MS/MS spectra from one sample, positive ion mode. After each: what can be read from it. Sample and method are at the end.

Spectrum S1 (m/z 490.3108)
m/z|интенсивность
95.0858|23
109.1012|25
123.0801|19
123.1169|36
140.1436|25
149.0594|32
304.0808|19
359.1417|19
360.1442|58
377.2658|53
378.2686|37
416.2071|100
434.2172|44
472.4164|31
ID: Low-mass fragments fit 140.1436 C9H18N+, 123.1169 C9H15+, 109.1012 C8H13+, 95.0858 C7H11+. Formula: undetermined. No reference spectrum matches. It comes off at 30.2 min.

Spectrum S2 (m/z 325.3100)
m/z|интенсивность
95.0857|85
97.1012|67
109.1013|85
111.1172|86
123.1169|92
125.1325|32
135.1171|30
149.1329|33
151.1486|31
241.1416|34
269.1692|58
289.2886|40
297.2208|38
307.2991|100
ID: Likely formula C21H40O2 ([M+H]+, ion C21H41O2+). Likely class: Fatty Acyls. It comes off at 30.9 min.
Assigned peaks: 95.0857 = C7H11+; 97.1012 = C7H13+; 109.1013 = C8H13+; 111.1172 = C8H15+; 123.1169 = C9H15+; 125.1325 = C9H17+; 135.1171 = C10H15+; 149.1329 = C11H17+; 151.1486 = C11H19+; 289.2886 = C21H37+ loss of 2 H2O; 307.2991 = C21H39O+ loss of H2O

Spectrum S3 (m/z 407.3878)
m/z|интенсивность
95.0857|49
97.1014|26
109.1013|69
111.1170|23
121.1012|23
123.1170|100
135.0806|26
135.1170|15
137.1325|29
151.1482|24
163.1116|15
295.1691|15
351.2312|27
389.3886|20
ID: Probably FA 27:2, C27H50O2, as [M+H]+. It comes off at 30.0 min.
Assigned peaks: 95.0857 = C7H11+; 97.1014 = C7H13+; 109.1013 = C8H13+; 111.1170 = C8H15+; 121.1012 = C9H13+; 123.1170 = C9H15+; 135.0806 = C9H11O+; 135.1170 = C10H15+; 137.1325 = C10H17+; 151.1482 = C11H19+; 163.1116 = C11H15O+

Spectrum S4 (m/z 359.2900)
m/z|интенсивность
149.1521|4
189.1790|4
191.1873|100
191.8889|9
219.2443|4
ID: Tentative composition C22H40NaO2+. Another ion of the same compound would help confirm this. Much of the strong signal is not assigned to this ion. It comes off at 31.2 min.

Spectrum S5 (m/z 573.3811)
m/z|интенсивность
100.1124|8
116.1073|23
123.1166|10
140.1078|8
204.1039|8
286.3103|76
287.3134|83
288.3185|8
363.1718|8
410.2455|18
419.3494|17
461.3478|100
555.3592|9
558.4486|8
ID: Low-mass fragments fit 140.1078 C8H14NO+, 123.1166 C9H15+, 100.1124 C6H14N+. Formula: undetermined. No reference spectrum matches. It comes off at 31.2 min.

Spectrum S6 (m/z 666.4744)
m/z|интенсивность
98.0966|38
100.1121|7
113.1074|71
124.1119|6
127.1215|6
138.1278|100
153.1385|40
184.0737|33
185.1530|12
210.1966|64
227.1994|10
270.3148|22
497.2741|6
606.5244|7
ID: Low-mass fragments fit 153.1385 C9H17N2+, 138.1278 C9H16N+, 124.1119 C8H14N+, 113.1074 C6H13N2+, 100.1121 C6H14N+, 98.0966 C6H12N+. Formula: undetermined. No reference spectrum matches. It comes off at 31.3 min.

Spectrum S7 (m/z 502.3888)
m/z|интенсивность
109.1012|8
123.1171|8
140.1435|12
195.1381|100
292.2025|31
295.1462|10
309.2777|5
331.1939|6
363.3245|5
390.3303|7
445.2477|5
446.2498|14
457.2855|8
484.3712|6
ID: Low-mass fragments fit 140.1435 C9H18N+, 123.1171 C9H15+, 109.1012 C8H13+. Tentative formulas, best first: C31H52NO4+ (65% of fragment height). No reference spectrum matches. It comes off at 30.6 min.

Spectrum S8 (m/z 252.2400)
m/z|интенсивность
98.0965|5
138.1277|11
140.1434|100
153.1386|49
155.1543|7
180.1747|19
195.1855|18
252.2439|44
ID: Formula: undetermined. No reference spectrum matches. It comes off at 30.9 min.

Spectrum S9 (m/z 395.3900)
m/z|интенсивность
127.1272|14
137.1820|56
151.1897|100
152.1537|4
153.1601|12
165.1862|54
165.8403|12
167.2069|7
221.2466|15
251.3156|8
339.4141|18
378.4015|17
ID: Ion formula C26H51O2+; adduct and structure open. This scan alone may not settle the call. Much of the strong signal is not assigned to this ion. It comes off at 30.8 min.

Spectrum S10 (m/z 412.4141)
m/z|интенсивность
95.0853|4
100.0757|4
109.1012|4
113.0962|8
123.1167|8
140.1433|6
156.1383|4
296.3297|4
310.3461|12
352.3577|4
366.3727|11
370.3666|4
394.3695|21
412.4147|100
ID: Tentative composition C26H54NO2+. This scan alone may not settle the call. It comes off at 30.8 min.
Assigned peaks: 95.0853 = C7H11+; 100.0757 = C5H10NO+; 109.1012 = C8H13+; 113.0962 = C7H13O+; 123.1167 = C9H15+; 140.1433 = C9H18N+; 156.1383 = C9H18NO+; 296.3297 = C20H42N+; 310.3461 = C21H44N+; 352.3577 = C23H46NO+ loss of C3H8O; 366.3727 = C24H48NO+ loss of C2H6O; 370.3666 = C23H48NO2+ loss of C3H6; 412.4147 = C26H54NO2+ (precursor)

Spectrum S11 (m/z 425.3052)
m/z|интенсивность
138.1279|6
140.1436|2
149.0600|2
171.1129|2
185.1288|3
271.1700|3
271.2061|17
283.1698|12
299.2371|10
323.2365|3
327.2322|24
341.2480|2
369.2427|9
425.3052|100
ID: Neutral losses: C4H8 to 369.2427. Low-mass fragments fit 140.1436 C9H18N+, 138.1279 C9H16N+. Formula: undetermined. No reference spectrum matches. It comes off at 31.1 min.

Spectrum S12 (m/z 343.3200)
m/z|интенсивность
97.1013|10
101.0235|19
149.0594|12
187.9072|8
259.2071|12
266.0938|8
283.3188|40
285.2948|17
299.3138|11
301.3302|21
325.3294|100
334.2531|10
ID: Tentative composition C21H43O3+. This scan alone may not settle the call. It comes off at 30.8 min.

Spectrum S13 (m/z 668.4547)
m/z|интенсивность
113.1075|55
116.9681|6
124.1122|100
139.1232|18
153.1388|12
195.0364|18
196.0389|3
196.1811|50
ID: Low-mass fragments fit 153.1388 C9H17N2+, 139.1232 C8H15N2+, 124.1122 C8H14N+, 113.1075 C6H13N2+. Formula: undetermined. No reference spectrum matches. It comes off at 30.3 min.

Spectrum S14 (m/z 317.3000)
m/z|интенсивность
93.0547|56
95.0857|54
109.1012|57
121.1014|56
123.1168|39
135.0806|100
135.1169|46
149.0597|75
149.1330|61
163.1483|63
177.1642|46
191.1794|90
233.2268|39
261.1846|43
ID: Low-mass fragments fit 109.1012 C8H13+, 95.0857 C7H11+, 93.0547 C3H9O3+. Formula: undetermined. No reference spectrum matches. It comes off at 29.8 min.

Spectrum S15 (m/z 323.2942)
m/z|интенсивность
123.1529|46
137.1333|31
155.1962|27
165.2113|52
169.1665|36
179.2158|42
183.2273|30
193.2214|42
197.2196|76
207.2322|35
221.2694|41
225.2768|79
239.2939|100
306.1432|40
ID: Ion formula C21H39O2+; adduct and structure open. This scan alone may not settle the call. Much of the strong signal is not assigned to this ion. It comes off at 30.1 min.

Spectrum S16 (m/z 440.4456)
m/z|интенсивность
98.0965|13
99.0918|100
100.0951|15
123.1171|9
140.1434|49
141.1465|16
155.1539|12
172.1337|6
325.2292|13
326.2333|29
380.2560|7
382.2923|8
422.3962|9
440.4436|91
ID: Tentative composition C28H58NO2+. This scan alone may not settle the call. It comes off at 30.9 min.

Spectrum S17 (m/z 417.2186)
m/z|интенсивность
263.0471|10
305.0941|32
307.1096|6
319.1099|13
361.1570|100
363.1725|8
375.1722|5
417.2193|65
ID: Neutral losses: C4H8 to 361.1570. Tentative formulas, best first: C24H34O4P+ (95% of fragment height). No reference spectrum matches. It comes off at 30.1 min.

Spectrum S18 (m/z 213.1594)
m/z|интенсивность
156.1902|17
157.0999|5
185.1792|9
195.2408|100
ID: Tentative composition C11H21N2O2+. This scan alone may not settle the call. Much of the strong signal is not assigned to this ion. It comes off at 31.2 min.

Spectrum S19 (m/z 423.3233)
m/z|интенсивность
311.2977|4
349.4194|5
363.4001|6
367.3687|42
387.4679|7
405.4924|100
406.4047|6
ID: Ion formula C27H44NaO2+; adduct and structure open. Another ion of the same compound would help confirm this. Much of the strong signal is not assigned to this ion. It comes off at 30.4 min.

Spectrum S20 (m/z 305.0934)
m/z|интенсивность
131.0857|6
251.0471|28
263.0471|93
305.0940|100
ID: Neutral losses: C3H6 to 263.0471. Tentative formulas, best first: C16H18O4P+ (100% of fragment height); C17H18ClO3+ (100% of fragment height). If right, neutral C16H17O4P, [M+H]+. Under C16H18O4P+: fragment formulas: 263.0471 C13H12O4P+, 251.0471 C12H12O4P+, 131.0857 C10H11+. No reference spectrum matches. It comes off at 30.4 min.

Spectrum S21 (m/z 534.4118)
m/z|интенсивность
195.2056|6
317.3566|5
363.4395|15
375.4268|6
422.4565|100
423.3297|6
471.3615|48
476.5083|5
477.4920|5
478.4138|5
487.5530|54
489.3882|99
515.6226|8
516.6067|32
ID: Tentative composition C30H57NNaO5+. This scan alone may not settle the call. It comes off at 30.1 min.

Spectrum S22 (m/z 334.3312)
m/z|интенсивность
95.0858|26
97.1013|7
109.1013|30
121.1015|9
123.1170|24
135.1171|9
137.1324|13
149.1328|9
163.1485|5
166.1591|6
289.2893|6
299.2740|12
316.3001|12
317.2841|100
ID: Tentative composition C19H44NO3+. Another ion of the same compound would help confirm this. It comes off at 29.9 min.

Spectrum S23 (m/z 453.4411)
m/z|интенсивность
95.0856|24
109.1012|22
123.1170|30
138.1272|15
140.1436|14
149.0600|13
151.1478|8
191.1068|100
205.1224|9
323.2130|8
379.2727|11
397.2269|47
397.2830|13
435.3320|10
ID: Low-mass fragments fit 151.1478 C11H19+, 140.1436 C9H18N+, 138.1272 C9H16N+, 123.1170 C9H15+, 109.1012 C8H13+, 95.0856 C7H11+. Formula: undetermined. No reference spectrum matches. It comes off at 30.8 min.

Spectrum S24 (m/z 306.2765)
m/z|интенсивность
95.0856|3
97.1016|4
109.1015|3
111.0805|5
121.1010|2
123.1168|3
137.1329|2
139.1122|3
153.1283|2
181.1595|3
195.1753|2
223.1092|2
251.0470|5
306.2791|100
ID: Tentative composition C20H36NO+. It comes off at 30.9 min.
Assigned peaks: 95.0856 = C7H11+; 97.1016 = C7H13+; 109.1015 = C8H13+; 111.0805 = C7H11O+; 121.1010 = C9H13+; 123.1168 = C9H15+; 137.1329 = C10H17+; 139.1122 = C9H15O+; 153.1283 = C10H17O+; 181.1595 = C12H21O+; 195.1753 = C13H23O+; 306.2791 = C20H36NO+ (precursor)

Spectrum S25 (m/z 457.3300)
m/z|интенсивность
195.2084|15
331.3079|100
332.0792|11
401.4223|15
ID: Tentative composition C29H45O4+. This scan alone may not settle the call. Much of the strong signal is not assigned to this ion. It comes off at 30.4 min.

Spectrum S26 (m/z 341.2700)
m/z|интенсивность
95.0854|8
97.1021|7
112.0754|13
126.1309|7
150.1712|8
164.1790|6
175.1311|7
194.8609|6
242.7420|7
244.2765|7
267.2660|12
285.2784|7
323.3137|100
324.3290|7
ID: Low-mass fragments fit 97.1021 C7H13+, 95.0854 C7H11+. Formula: undetermined. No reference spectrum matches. It comes off at 30.0 min.

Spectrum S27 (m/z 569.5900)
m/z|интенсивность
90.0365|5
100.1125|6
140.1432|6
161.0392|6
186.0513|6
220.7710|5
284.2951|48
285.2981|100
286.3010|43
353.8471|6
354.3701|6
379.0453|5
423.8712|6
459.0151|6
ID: Possibly a dimer of the ion at 285.2981. Low-mass fragments fit 140.1432 C9H18N+, 100.1125 C6H14N+. Formula: undetermined. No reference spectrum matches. It comes off at 30.7 min.

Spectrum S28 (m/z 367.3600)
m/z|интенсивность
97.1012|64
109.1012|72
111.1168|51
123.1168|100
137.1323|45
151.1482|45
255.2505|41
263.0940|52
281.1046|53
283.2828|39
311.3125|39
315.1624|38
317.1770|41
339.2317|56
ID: Low-mass fragments fit 151.1482 C11H19+, 137.1323 C10H17+, 123.1168 C9H15+, 111.1168 C8H15+, 109.1012 C8H13+, 97.1012 C7H13+. Formula: undetermined. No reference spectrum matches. It comes off at 31.2 min.

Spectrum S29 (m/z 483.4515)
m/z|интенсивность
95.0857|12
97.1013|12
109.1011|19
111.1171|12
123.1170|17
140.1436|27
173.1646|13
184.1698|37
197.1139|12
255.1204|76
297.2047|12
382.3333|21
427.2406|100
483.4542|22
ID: Low-mass fragments fit 140.1436 C9H18N+, 123.1170 C9H15+, 111.1171 C8H15+, 109.1011 C8H13+, 97.1013 C7H13+, 95.0857 C7H11+. Formula: undetermined. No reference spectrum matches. It comes off at 29.9 min.

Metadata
Organism or sample type: Homo sapiens
Instrument: LTQ Orbitrap Velos
Time: 24 h
Material: primary human airway epithelial cells
Treatment: mock infection
Method: lipidomics LC-MS/MS positive mode, HSS T3 column, LTQ Orbitrap Velos
Dataset: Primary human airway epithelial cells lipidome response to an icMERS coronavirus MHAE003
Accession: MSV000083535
